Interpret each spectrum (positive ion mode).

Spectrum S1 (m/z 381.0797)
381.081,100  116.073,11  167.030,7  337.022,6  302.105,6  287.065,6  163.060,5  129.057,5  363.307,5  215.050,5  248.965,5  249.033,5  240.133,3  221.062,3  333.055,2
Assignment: Tentative composition C12H22KO11+. Another ion of the same compound would help confirm this. RT 17 s.

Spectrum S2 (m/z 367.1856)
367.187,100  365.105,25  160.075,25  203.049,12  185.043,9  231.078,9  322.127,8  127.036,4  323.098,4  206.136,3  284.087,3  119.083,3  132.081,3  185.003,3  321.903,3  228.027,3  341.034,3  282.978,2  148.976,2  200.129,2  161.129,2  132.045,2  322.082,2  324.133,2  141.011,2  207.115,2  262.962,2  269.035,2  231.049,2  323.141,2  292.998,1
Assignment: Ion formula C18H27N2O6+; adduct and structure open. This scan alone may not settle the call. RT 20 s.

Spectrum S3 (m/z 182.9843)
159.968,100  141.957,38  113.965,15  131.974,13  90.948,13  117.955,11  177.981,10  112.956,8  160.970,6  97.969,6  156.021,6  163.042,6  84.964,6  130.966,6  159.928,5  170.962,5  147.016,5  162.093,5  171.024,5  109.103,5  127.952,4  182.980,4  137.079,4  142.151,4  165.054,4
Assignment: Reads as inorganic or metal-containing ion. RT 22 s.

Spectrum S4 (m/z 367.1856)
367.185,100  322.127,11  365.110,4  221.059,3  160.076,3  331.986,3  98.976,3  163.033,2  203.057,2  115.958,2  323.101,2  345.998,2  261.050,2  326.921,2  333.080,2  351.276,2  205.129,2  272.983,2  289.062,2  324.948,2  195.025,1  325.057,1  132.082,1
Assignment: Ion formula C18H27N2O6+; adduct and structure open. This scan alone may not settle the call. RT 41 s.

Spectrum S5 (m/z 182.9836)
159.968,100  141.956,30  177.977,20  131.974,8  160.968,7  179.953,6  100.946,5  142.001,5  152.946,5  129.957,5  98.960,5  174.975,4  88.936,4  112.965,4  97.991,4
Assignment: Reads as inorganic or metal-containing ion. RT 55 s.

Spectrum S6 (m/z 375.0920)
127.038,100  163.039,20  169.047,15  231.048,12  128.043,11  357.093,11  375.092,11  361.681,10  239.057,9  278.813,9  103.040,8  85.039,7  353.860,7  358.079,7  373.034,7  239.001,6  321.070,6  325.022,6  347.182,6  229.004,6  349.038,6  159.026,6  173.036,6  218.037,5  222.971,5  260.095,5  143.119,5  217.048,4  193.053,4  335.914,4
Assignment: C15H19O11+; most likely C15H18O11 as [M+H]+. No structure assigned. This scan alone may not settle the call. RT 67 s.
Possible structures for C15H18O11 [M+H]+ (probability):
Cc1occc(=O)c1OC1OC(COC(=O)CC(=O)O)C(O)C(O)C1O (in silico) (0.11)
other (0.89)
Peak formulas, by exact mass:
375.092 C15H19O11+ precursor
239.001 C6H7O10+
231.048 C9H11O7+
222.971 C5H3O10+
217.048 C12H9O4+
163.039 C9H7O3+
127.038 C6H7O3+
103.040 C4H7O3+

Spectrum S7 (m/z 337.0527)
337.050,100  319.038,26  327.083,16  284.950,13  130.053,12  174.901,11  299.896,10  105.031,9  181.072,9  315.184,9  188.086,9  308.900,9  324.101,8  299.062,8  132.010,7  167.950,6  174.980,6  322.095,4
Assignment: Ion formula C13H14NaO9+; adduct and structure open. Another ion of the same compound would help confirm this. RT 72 s.

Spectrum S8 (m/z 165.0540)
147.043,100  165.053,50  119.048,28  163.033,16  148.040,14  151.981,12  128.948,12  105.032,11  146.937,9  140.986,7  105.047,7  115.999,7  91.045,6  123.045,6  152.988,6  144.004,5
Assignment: Ion formula C9H9O3+; adduct and structure open. This scan alone may not settle the call. RT 92 s.
Peak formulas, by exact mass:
165.053 C9H9O3+ precursor
147.043 C9H7O2+ loss of H2O
123.045 C7H7O2+ loss of C2H2O
119.048 C8H7O+ loss of CH2O2
105.032 C7H5O+ loss of C2H4O2

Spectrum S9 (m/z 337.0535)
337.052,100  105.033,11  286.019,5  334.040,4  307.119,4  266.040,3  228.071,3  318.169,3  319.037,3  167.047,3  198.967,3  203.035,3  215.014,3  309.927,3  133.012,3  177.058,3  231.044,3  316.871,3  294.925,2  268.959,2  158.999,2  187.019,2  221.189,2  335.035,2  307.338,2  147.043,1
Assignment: Ion formula C13H14NaO9+; adduct and structure open. Another ion of the same compound would help confirm this. RT 97 s.

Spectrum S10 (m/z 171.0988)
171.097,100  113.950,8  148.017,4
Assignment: Tentative composition C7H16NaO3+. Another ion of the same compound would help confirm this. RT 97 s.

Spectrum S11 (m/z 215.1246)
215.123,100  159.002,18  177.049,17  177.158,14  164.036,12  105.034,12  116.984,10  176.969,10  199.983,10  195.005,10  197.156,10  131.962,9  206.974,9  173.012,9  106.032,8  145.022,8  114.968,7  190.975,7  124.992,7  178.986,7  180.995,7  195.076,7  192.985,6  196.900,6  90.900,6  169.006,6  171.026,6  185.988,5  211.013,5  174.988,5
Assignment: Ion formula C9H20NaO4+; adduct and structure open. Another ion of the same compound would help confirm this. RT 102 s.

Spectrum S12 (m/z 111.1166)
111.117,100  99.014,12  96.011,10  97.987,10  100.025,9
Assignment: Tentative composition C8H15+. This scan alone may not settle the call. RT 108 s.

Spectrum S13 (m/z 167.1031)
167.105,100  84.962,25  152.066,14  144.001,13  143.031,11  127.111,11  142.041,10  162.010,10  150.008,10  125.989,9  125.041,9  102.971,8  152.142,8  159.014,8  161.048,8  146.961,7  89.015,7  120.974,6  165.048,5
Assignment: Tentative composition C6H11N6+. This scan alone may not settle the call. RT 120 s.

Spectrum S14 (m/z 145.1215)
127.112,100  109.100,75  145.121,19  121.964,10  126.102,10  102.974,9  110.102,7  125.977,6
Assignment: C8H17O2+; most likely C8H16O2 as [M+H]+. No structure assigned. RT 120 s.
Possible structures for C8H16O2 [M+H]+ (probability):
Tetrahydro-2,5-dimethyl-2H-pyranmethanol, CC1CCC(C)(CO)OC1 (0.13)
other (0.87)
Peak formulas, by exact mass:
145.121 C8H17O2+ precursor
127.112 C8H15O+ loss of H2O
109.100 C8H13+ loss of 2 H2O

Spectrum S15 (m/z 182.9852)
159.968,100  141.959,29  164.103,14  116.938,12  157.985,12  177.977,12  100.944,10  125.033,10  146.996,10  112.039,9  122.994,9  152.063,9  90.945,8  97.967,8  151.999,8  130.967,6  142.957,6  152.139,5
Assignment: Reads as inorganic or metal-containing ion. RT 124 s.

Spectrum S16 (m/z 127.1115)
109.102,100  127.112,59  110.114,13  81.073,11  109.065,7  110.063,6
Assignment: C8H15O+; most likely C8H14O as [M+H]+. No structure assigned. RT 133 s.
Possible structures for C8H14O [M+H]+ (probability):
3-methyl-4-methylidenecyclohexan-1-ol, C=C1CCC(O)CC1C (0.10)
5-methyl-2-methylidenecyclohexan-1-ol, C=C1CCC(C)CC1O (0.05)
2,6-dimethylcyclohexen-1-ol, CC1=C(O)C(C)CCC1 (0.04)
2,4,4-trimethylcyclopentan-1-one, CC1CC(C)(C)CC1=O (0.03)
other (0.78)
Peak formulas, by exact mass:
127.112 C8H15O+ precursor
109.102 C8H13+ loss of H2O

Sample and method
Sample origin: Citrus sinensis
Instrument: maXis 4G
Study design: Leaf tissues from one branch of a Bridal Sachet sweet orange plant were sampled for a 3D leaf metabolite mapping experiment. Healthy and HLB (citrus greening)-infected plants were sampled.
Extract: ethanol (100%)
Material: leaf
Project: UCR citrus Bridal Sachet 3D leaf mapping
